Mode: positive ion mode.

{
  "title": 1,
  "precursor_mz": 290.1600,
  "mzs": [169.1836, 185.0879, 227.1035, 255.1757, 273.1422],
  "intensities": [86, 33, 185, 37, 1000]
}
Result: The ion is C13H24NO6+. A better scan would help confirm this. Much of the strong signal is not assigned to this ion. Elutes at 0.8 min.

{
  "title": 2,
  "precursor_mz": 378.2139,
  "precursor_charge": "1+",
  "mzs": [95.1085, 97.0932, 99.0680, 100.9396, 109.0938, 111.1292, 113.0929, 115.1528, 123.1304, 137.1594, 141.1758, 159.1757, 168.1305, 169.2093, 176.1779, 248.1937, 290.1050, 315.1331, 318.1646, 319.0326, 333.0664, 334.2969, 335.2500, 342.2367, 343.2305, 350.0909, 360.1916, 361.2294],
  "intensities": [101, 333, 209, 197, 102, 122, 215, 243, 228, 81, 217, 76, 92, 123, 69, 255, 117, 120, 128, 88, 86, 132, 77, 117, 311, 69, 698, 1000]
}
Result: Precursor loses HCl to 342.2367. Elutes at 0.8 min.

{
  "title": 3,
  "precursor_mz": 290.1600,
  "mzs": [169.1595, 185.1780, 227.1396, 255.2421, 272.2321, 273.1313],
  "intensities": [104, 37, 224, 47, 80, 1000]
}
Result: The ion is C13H24NO6+. A better scan would help confirm this. Elutes at 0.4 min.

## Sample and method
Sample origin: Homo sapiens
Instrument: LTQ Velos ETD
Sample: material: cerebrospinal fluid; clinical group: reference population (no known metabolic disease); method: lipidomics LC-MS/MS positive mode
Study: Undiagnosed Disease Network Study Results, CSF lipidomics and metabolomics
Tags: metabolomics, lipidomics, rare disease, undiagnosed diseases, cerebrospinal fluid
